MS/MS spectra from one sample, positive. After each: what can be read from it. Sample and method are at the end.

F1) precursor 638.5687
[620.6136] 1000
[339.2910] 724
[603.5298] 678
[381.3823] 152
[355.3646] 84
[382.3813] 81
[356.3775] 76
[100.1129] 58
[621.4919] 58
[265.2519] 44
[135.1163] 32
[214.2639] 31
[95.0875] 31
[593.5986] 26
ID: The ion is C39H76NO5+. A better scan would help confirm this. RT = 12.0 min

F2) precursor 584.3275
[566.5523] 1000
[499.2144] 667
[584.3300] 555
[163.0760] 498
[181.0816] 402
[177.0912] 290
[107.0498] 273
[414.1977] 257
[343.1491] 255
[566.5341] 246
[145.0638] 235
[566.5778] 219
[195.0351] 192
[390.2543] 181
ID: No annotation. RT = 12.0 min

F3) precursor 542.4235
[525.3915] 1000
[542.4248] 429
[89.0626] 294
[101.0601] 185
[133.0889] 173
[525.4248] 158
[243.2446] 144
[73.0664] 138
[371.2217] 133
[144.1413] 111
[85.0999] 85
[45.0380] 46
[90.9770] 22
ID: Small ions: 85.0999 C6H13+, 73.0664 C4H9O+. RT = 12.1 min

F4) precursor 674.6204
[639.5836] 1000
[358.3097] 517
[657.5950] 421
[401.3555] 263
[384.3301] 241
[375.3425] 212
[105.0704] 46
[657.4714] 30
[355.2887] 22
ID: Mass differences fit NH3 to 657.5950, H2O + NH3 to 639.5836. RT = 12.2 min

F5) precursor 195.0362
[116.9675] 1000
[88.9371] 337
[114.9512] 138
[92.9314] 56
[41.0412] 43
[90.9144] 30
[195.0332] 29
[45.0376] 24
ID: Reads as inorganic or metal-containing ion. RT = 12.2 min

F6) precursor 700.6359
[665.5955] 1000 <C44H77N2O2+>
[384.3279] 490 <C26H42NO+>
[401.3540] 293 <C26H45N2O+>
[683.6223] 169
[682.5939] 91
[683.5921] 83
[641.6168] 66
[664.5717] 60
[355.2916] 54
[355.3102] 52 <C24H39N2+>
[105.0699] 41 <C8H9+>
[131.0880] 33
[358.2997] 33
[682.6323] 30
ID: Ion formula probably C44H82N3O3+. RT = 12.2 min

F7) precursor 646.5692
[646.5706] 1000 <C39H77NNaO4+ precursor>
[629.4467] 76
[444.4212] 33 <C28H55NNaO+>
[382.3787] 28
[133.0879] 27
[89.0602] 20
[381.3722] 16 <C25H49O2+>
[163.0745] 16
[587.5641] 15
[644.5410] 14
[269.1204] 13
[381.3945] 13
[85.1008] 13 <C6H13+>
[171.1789] 13
ID: Ion formula probably C39H77NNaO4+. This ion alone may not settle the call. RT = 12.3 min

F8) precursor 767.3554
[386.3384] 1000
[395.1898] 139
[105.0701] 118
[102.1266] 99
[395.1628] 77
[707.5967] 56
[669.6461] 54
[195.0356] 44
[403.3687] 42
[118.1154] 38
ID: Small ions: 105.0701 C8H9+, 102.1266 C6H16N+. RT = 12.4 min

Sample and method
Source given for the study: unidentified soil organisms
MS platform: TripleTOF 5600
Study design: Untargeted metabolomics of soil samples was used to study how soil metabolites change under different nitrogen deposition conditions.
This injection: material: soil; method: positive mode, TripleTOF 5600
Project: Nitrogen deposition soil samples
Accession: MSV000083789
